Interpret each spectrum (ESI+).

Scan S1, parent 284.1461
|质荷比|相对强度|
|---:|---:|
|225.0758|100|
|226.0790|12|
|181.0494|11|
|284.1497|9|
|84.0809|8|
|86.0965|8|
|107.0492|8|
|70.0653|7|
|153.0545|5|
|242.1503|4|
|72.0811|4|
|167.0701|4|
Small ions: 86.0965 C5H12N+, 84.0809 C5H10N+, 70.0653 C4H8N+. Retention time: 1.2 min.

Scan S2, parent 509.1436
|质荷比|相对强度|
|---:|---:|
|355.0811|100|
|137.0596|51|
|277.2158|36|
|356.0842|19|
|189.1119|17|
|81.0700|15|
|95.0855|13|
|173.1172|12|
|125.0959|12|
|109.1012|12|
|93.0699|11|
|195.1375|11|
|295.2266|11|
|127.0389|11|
Small ions: 109.1012 C8H13+, 95.0855 C7H11+, 93.0699 C7H9+, 81.0700 C6H9+. Retention time: 3.4 min.

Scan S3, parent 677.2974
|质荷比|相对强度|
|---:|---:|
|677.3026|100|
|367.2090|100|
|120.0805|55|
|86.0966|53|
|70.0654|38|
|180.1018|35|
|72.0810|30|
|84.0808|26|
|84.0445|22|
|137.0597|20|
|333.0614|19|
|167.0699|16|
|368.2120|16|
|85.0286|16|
Small ions: 120.0805 C8H10N+, 86.0966 C5H12N+, 85.0286 C4H5O2+, 84.0808 C5H10N+, 84.0445 C4H6NO+, 72.0810 C4H10N+, 70.0654 C4H8N+. Formula candidates: C26H49N2O18+ 0.21. Retention time: 3.1 min.

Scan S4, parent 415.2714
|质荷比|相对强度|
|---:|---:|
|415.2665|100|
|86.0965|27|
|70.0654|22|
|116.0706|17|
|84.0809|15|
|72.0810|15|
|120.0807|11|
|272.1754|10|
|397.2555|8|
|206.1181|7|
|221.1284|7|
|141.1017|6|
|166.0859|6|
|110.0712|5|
Small ions: 120.0807 C8H10N+, 116.0706 C5H10NO2+, 86.0965 C5H12N+, 84.0809 C5H10N+, 72.0810 C4H10N+, 70.0654 C4H8N+. Retention time: 2.6 min.

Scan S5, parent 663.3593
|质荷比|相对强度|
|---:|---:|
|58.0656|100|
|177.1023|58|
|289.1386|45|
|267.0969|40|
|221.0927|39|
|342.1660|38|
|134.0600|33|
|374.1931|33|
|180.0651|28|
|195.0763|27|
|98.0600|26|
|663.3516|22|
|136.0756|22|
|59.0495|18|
Small ions: 59.0495 C3H7O+, 58.0656 C3H8N+. Retention time: 0.9 min.

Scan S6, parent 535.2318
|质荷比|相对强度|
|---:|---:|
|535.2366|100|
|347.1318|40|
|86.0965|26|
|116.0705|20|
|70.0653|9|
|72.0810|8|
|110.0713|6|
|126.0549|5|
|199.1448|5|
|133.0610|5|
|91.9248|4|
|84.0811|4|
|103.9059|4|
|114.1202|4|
Small ions: 116.0705 C5H10NO2+, 86.0965 C5H12N+, 84.0811 C5H10N+, 72.0810 C4H10N+, 70.0653 C4H8N+. Retention time: 0.8 min.

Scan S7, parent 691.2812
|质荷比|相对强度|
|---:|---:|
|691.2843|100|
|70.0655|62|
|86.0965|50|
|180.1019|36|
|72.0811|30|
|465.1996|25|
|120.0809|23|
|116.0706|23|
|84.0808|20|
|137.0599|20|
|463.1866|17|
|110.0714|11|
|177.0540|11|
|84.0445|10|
Small ions: 120.0809 C8H10N+, 116.0706 C5H10NO2+, 86.0965 C5H12N+, 84.0808 C5H10N+, 84.0445 C4H6NO+, 72.0811 C4H10N+, 70.0655 C4H8N+. Retention time: 3.0 min.

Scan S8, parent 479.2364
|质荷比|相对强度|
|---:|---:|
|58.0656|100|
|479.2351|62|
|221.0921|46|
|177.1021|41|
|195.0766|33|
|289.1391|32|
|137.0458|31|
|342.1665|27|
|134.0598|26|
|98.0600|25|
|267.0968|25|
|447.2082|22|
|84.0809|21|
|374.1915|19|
Small ions: 84.0809 C5H10N+, 58.0656 C3H8N+. Retention time: 0.3 min.

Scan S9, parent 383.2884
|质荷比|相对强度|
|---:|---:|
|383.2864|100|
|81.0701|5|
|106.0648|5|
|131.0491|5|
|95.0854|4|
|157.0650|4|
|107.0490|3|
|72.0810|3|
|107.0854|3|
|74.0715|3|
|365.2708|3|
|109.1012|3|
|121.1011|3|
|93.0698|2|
Small ions: 121.1011 C9H13+, 109.1012 C8H13+, 107.0854 C8H11+, 106.0648 C7H8N+, 95.0854 C7H11+, 93.0698 C7H9+, 81.0701 C6H9+, 74.0715 C2H8N3+, 72.0810 C4H10N+. Retention time: 3.8 min.

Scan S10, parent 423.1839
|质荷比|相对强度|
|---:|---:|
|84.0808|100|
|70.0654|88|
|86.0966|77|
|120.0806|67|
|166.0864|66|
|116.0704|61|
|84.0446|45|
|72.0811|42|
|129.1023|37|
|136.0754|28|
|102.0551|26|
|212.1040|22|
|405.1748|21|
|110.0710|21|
Losses from the precursor: H2O to 405.1748. Small ions: 120.0806 C8H10N+, 116.0704 C5H10NO2+, 110.0710 C5H8N3+, 102.0551 C4H8NO2+, 86.0966 C5H12N+, 84.0808 C5H10N+, 84.0446 C4H6NO+, 72.0811 C4H10N+, 70.0654 C4H8N+. Formula candidates: C23H27N4O2S+ 0.22. Retention time: 1.5 min.

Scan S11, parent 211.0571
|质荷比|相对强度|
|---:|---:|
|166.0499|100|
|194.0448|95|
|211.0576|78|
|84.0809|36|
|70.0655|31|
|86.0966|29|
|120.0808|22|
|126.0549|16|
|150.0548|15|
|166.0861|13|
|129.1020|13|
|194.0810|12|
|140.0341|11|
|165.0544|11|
Small ions: 140.0341 C6H6NO3+. Retention time: 1.1 min.

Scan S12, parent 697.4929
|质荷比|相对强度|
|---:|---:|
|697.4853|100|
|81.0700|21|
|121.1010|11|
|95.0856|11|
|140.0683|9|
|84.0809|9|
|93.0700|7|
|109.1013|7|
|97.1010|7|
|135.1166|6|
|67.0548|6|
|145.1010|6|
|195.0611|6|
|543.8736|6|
Small ions: 145.1010 C11H13+, 135.1166 C10H15+, 121.1010 C9H13+, 109.1013 C8H13+, 97.1010 C7H13+, 95.0856 C7H11+, 93.0700 C7H9+, 84.0809 C5H10N+, 81.0700 C6H9+, 67.0548 C5H7+. Retention time: 5.1 min.

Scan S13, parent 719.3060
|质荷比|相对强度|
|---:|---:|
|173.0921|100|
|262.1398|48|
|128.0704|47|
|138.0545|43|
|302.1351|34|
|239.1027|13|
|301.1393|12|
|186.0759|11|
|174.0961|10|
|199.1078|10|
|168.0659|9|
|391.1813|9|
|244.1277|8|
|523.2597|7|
Ion C29H47N6O15+, likely [M+H]+ of C29H46N6O15; structure open. Class: Carboxylic acids and derivatives. Retention time: 0.9 min.
Peak assignments: m/z 128.0704 C6H10NO2+; m/z 138.0545 C7H8NO2+; m/z 168.0659 C8H10NO3+; m/z 173.0921 C7H13N2O3+; m/z 186.0759 C8H12NO4+; m/z 199.1078 C9H15N2O3+; m/z 262.1398 C10H20N3O5+; m/z 302.1351 C12H20N3O6+
Structure candidates, most likely first: 6% CC(=O)NC1C(O)OC(CO)C(O)C1OC(C)C(=O)NC(C)C(=O)NC(CCC(=O)NC(CCCC(N)C(=O)O)C(=O)NC(C)C(=O)O)C(=O)O as [M+H-H2O]+; 6% CC(=O)NC1C2OCC(O2)C(O)C1OC(C)C(=O)NC(C)C(=O)NC(CCC(=O)NC(CCCC(N)C(=O)O)C(=O)NC(C)C(=O)O)C(=O)O as [M+H]+ (in silico); 3% CC(=O)NC1C2OCC(O2)C(O)C1OC(C)C(=O)NC(C)C(=O)NC(CCC(=O)O)C(=O)NC(CCCC(N)C(=O)O)C(=O)NC(C)C(=O)O as [M+H]+; 85% something else

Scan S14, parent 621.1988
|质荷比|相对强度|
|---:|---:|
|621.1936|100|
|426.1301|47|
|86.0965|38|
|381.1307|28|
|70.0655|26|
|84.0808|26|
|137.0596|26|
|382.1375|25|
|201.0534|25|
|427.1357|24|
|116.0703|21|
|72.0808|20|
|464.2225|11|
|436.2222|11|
Small ions: 116.0703 C5H10NO2+, 86.0965 C5H12N+, 84.0808 C5H10N+, 72.0808 C4H10N+, 70.0655 C4H8N+. Retention time: 3.4 min.

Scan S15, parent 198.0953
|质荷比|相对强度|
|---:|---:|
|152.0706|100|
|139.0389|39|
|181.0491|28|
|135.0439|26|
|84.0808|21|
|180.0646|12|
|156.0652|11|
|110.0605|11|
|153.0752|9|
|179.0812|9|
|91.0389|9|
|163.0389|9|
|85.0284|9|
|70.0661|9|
Small ions: 110.0605 C6H8NO+, 91.0389 C3H7O3+, 84.0808 C5H10N+. Retention time: 0.4 min.

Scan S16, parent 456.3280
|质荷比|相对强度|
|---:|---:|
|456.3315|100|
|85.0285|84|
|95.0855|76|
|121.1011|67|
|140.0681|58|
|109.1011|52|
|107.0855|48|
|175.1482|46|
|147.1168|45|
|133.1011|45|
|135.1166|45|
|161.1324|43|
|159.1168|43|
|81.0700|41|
Small ions: 161.1324 C12H17+, 159.1168 C12H15+, 147.1168 C11H15+, 135.1166 C10H15+, 133.1011 C10H13+, 121.1011 C9H13+, 109.1011 C8H13+, 107.0855 C8H11+, 95.0855 C7H11+, 85.0285 C4H5O2+, 81.0700 C6H9+. Retention time: 4.5 min.

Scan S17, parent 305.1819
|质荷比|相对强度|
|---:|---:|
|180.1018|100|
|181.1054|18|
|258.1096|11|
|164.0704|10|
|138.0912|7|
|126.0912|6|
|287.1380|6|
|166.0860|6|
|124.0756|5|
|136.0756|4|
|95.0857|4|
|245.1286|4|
Formula candidates: C12H25N4O5+ 0.12. Retention time: 2.8 min.

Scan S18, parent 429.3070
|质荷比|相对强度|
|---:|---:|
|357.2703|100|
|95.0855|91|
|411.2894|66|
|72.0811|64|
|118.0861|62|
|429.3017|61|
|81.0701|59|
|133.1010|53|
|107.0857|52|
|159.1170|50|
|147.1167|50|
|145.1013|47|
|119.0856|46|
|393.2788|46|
Small ions: 159.1170 C12H15+, 147.1167 C11H15+, 145.1013 C11H13+, 133.1010 C10H13+, 119.0856 C9H11+, 118.0861 C5H12NO2+, 107.0857 C8H11+, 95.0855 C7H11+, 81.0701 C6H9+, 72.0811 C4H10N+. Retention time: 3.6 min.

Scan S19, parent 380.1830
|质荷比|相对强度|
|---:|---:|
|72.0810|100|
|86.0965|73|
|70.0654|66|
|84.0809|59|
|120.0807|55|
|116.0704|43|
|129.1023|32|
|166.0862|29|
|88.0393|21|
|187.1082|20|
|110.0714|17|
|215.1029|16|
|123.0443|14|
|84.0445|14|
Ion C18H26N3O6+, likely [M+H]+ of C18H25N3O6; structure open. Class: Polypeptides. Retention time: 2.1 min.
Peak assignments: m/z 70.0654 C4H8N+; m/z 72.0810 C4H10N+; m/z 84.0445 C4H6NO+; m/z 84.0809 C5H10N+; m/z 86.0965 C5H12N+; m/z 88.0393 C3H6NO2+; m/z 110.0714 C5H8N3+; m/z 116.0704 C5H10NO2+; m/z 120.0807 C8H10N+; m/z 123.0443 C7H7O2+; m/z 129.1023 C6H13N2O+; m/z 166.0862 C9H12NO2+; m/z 187.1082 C8H15N2O3+; m/z 215.1029 C9H15N2O4+
Structure candidates for C18H25N3O6 [M+H]+, most likely first: 30% Val-Asp-Phe, CC(C)C(N)C(=O)NC(CC(=O)O)C(=O)NC(Cc1ccccc1)C(=O)O; 70% something else

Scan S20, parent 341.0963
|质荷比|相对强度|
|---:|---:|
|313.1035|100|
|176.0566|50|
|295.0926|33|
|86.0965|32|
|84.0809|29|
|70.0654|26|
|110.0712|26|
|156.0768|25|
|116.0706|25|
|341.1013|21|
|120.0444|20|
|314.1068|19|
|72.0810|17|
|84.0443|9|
Ion C15H13N6O4+, likely [M+H]+ of C15H12N6O4; structure open. Class: Pteridines and derivatives. Retention time: 1.6 min.
Peak assignments: m/z 84.0443 C4H6NO+; m/z 110.0712 C5H8N3+; m/z 120.0444 C7H6NO+; m/z 176.0566 C7H6N5O+; m/z 295.0926 C14H11N6O2+ (CH2O2 lost); m/z 313.1035 C14H13N6O3+ (CO lost); m/z 341.1013 C15H13N6O4+ precursor
Structure candidates for C15H12N6O4 [M+H]+, most likely first: 44% Nc1nc2ncc(CN(C=O)c3ccc(C(=O)O)cc3)nc2c(=O)[nH]1; 12% Nc1nc2ncc(CNc3ccc(C(=O)C(=O)O)cc3)nc2c(=O)[nH]1; 3% Nc1nc2ncc(CNc3ccc(C(=O)OC=O)cc3)nc2c(=O)[nH]1 (in silico); 41% something else

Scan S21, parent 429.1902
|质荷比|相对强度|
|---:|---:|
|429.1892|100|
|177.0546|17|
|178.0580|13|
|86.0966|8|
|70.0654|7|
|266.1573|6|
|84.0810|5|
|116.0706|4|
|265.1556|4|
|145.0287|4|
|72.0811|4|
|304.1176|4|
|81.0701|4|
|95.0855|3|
Small ions: 116.0706 C5H10NO2+, 95.0855 C7H11+, 86.0966 C5H12N+, 84.0810 C5H10N+, 81.0701 C6H9+, 72.0811 C4H10N+, 70.0654 C4H8N+. Retention time: 2.9 min.

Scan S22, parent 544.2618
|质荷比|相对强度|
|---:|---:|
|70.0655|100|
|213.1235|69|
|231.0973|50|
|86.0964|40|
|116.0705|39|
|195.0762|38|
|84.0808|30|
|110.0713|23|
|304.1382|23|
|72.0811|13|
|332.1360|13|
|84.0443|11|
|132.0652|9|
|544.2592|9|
Ion C23H38N5O10+, likely [M+H]+ of C23H37N5O10; structure open. Class: Polypeptides. A better scan would help confirm this. Retention time: 1.4 min.
Peak assignments: m/z 70.0655 C4H8N+; m/z 72.0811 C4H10N+; m/z 84.0443 C4H6NO+; m/z 84.0808 C5H10N+; m/z 86.0964 C5H12N+; m/z 110.0713 C5H8N3+; m/z 116.0705 C5H10NO2+; m/z 132.0652 C5H10NO3+; m/z 195.0762 C9H11N2O3+; m/z 213.1235 C10H17N2O3+; m/z 231.0973 C9H15N2O5+; m/z 304.1382 C13H22NO7+; m/z 332.1360 C17H20N2O5+•; m/z 544.2592 C23H38N5O10+ precursor

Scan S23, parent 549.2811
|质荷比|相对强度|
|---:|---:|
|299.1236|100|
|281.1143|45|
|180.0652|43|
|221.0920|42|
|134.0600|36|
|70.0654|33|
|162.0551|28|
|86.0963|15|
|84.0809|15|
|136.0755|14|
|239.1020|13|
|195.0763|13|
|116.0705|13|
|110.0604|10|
Small ions: 116.0705 C5H10NO2+, 110.0604 C6H8NO+, 86.0963 C5H12N+, 84.0809 C5H10N+, 70.0654 C4H8N+. Retention time: 1.3 min.

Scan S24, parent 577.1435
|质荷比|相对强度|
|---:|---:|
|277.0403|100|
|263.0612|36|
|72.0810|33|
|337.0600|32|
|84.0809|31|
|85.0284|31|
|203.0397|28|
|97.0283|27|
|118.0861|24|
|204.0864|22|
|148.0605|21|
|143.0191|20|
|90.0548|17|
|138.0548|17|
Small ions: 118.0861 C5H12NO2+, 90.0548 C3H8NO2+, 85.0284 C4H5O2+, 84.0809 C5H10N+, 72.0810 C4H10N+. Retention time: 0.3 min.

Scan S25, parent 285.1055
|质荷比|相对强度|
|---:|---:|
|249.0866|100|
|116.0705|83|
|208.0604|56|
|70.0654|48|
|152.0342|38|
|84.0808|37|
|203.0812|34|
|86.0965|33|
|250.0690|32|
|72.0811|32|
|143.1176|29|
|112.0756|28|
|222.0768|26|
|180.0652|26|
Losses from the precursor: H2O + NH3 to 250.0690. Small ions: 116.0705 C5H10NO2+, 86.0965 C5H12N+, 84.0808 C5H10N+, 72.0811 C4H10N+, 70.0654 C4H8N+. Retention time: 0.8 min.

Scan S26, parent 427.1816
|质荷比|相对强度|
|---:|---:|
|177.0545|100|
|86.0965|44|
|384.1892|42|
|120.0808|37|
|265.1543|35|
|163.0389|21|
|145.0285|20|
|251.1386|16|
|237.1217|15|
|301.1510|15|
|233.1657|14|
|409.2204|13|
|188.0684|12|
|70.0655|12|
Small ions: 120.0808 C8H10N+, 86.0965 C5H12N+, 70.0655 C4H8N+. Retention time: 3.0 min.

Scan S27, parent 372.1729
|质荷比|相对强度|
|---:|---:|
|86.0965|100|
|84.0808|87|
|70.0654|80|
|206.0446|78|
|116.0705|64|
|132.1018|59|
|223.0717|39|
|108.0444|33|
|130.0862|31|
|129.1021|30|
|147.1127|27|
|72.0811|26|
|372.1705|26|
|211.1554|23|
Small ions: 147.1127 C6H15N2O2+, 116.0705 C5H10NO2+, 86.0965 C5H12N+, 84.0808 C5H10N+, 72.0811 C4H10N+, 70.0654 C4H8N+. Retention time: 0.5 min.

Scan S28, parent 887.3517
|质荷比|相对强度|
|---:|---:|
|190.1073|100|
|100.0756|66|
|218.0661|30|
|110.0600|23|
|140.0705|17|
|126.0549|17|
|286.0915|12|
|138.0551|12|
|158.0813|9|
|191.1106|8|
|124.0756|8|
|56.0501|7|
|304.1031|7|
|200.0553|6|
Small ions: 138.0551 C7H8NO2+, 56.0501 C3H6N+. Retention time: 2.4 min.

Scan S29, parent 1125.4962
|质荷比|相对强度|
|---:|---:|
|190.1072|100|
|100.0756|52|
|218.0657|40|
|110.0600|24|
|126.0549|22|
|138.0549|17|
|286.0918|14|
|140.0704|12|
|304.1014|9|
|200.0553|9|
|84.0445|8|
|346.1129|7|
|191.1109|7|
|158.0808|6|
Small ions: 84.0445 C4H6NO+. Retention time: 2.0 min.

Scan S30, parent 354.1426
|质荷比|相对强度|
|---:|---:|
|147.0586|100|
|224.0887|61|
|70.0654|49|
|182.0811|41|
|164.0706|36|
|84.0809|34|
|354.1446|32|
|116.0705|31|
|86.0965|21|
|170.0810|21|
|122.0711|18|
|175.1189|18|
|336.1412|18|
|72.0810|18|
Small ions: 116.0705 C5H10NO2+, 86.0965 C5H12N+, 84.0809 C5H10N+, 72.0810 C4H10N+, 70.0654 C4H8N+. Retention time: 0.7 min.

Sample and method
Source: Mus musculus
Instrument: Q Exactive
Preparation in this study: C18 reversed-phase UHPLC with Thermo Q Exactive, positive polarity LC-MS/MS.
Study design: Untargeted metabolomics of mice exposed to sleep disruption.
Strain: C57BL/6N
Method: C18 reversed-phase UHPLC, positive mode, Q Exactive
Treatment: sleep disruption (group not specified)
Study: ONR MouseStudy
Repository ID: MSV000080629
